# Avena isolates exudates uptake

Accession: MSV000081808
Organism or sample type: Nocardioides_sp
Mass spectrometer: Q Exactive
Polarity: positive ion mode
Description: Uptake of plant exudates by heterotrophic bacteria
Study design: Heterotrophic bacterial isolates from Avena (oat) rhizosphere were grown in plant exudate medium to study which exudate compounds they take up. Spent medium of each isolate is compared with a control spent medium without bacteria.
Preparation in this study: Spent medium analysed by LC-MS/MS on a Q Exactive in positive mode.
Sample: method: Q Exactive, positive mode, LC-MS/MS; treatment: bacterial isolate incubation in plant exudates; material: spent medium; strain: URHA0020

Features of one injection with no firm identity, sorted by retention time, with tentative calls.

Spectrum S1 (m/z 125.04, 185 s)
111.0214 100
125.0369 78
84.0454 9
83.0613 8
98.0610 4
No confident match or formula.

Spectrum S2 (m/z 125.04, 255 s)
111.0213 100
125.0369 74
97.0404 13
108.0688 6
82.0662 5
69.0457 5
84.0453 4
Unknown.

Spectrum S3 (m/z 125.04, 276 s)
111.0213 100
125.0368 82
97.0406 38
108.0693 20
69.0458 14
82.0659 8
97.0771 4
Unknown.

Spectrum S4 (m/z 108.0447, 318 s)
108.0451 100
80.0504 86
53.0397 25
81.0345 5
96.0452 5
Fragments with one fitting formula: 81.0345 C5H5O+, 80.0504 C5H6N+.

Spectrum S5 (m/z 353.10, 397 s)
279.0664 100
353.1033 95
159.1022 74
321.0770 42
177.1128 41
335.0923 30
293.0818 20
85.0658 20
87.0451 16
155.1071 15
Fragments with one fitting formula: 159.1022 C8H15O3+, 87.0451 C4H7O2+, 85.0658 C5H9O+.

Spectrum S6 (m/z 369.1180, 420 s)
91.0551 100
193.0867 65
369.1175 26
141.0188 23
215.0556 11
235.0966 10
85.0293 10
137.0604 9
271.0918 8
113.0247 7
Fragments with one fitting formula: 91.0551 C7H7+, 85.0293 C4H5O2+. Possible markers: 91.0551 (benzyl or tropylium).

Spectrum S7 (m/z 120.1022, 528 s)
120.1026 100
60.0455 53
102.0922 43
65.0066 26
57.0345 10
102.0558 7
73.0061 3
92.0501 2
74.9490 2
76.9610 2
Fragments with one fitting formula: 102.0922 C5H12NO+.

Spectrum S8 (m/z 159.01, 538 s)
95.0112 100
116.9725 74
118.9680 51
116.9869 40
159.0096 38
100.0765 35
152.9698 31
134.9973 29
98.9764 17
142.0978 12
Likely inorganic or metal-containing ion. Estimated probability 0.80.

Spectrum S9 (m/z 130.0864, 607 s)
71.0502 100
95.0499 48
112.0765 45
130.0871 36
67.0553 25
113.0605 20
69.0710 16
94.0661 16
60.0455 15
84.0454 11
Fragments with one fitting formula: 113.0605 C6H9O2+, 112.0765 C6H10NO+, 84.0454 C4H6NO+.

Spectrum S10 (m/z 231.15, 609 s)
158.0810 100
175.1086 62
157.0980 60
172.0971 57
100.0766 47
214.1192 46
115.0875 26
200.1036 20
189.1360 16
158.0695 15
Fragments with one fitting formula: 100.0766 C5H10NO+.

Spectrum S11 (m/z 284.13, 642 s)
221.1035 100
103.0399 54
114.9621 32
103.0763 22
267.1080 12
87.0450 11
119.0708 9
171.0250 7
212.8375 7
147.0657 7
Fragments with one fitting formula: 119.0708 C5H11O3+, 103.0763 C5H11O2+, 103.0399 C4H7O3+, 87.0450 C4H7O2+.

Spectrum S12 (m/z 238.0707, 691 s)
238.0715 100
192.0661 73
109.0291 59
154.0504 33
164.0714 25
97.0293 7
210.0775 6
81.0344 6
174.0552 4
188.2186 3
Fragments with one fitting formula: 154.0504 C7H8NO3+, 109.0291 C6H5O2+, 97.0293 C5H5O2+, 81.0344 C5H5O+.

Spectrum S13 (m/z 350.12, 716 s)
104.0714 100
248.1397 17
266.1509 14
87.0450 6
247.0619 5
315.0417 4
Fragments with one fitting formula: 104.0714 C4H10NO2+, 87.0450 C4H7O2+.

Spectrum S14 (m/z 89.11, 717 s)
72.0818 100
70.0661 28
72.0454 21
Fragments with one fitting formula: 72.0818 C4H10N+.

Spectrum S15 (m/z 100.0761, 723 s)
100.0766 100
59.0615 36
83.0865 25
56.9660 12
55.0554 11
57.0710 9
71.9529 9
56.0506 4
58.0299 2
Not annotated.

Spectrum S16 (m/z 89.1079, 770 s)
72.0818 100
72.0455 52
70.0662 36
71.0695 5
Fragments with one fitting formula: 72.0818 C4H10N+.

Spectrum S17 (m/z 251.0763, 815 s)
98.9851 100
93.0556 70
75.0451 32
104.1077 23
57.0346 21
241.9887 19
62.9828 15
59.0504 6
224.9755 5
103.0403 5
Fragments with one fitting formula: 93.0556 C3H9O3+, 75.0451 C3H7O2+.

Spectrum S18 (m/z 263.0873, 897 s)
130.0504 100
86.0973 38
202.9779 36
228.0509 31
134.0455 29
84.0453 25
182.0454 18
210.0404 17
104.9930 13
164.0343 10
Fragments with one fitting formula: 130.0504 C5H8NO3+, 84.0453 C4H6NO+. Possible markers: 84.0453 (glutamate or glutamine fragment).

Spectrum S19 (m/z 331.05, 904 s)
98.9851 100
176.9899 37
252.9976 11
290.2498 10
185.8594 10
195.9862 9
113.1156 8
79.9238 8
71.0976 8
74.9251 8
Unknown.

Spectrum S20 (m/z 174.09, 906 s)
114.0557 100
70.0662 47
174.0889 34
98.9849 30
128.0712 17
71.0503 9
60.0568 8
Fragments with one fitting formula: 114.0557 C5H8NO2+.

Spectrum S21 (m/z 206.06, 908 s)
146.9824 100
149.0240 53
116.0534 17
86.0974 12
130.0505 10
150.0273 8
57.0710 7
Fragments with one fitting formula: 130.0505 C5H8NO3+, 86.0974 C5H12N+.

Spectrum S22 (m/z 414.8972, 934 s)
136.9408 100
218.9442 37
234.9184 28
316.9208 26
Likely inorganic or metal-containing ion. Estimated probability 0.80.

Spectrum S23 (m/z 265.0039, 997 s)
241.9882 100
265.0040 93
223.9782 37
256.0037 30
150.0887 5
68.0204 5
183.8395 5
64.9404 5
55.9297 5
Reads as iron adduct ion (FeC10H11NO4+). Estimated probability 0.57.

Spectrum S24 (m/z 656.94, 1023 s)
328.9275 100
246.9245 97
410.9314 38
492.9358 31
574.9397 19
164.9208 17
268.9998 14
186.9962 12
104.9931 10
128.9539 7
Likely inorganic or metal-containing ion. Estimated probability 0.80.

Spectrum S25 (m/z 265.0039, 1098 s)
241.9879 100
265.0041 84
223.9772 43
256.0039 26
Reads as iron adduct ion (FeC10H11NO4+). Estimated probability 0.57.

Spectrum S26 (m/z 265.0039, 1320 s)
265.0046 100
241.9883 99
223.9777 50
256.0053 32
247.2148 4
Reads as iron adduct ion (FeC10H11NO4+). Estimated probability 0.57.

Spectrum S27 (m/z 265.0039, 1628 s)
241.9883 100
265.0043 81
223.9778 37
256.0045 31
Reads as iron adduct ion (FeC10H11NO4+). Estimated probability 0.57.

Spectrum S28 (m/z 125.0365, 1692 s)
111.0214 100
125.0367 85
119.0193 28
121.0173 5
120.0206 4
Unassigned.

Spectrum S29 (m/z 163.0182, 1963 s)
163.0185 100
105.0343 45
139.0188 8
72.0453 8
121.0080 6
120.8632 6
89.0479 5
Fragments with one fitting formula: 72.0453 C3H6NO+.

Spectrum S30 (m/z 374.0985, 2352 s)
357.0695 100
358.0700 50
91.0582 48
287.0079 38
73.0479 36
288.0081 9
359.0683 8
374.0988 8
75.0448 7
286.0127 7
Fragments with one fitting formula: 75.0448 C3H7O2+.

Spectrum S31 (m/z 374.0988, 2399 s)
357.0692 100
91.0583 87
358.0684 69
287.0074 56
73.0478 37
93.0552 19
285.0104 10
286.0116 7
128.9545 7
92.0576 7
Fragments with one fitting formula: 93.0552 C3H9O3+.

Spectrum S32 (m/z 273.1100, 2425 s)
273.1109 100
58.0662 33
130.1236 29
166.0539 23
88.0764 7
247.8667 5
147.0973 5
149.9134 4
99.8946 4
Fragments with one fitting formula: 130.1236 C7H16NO+, 88.0764 C4H10NO+.
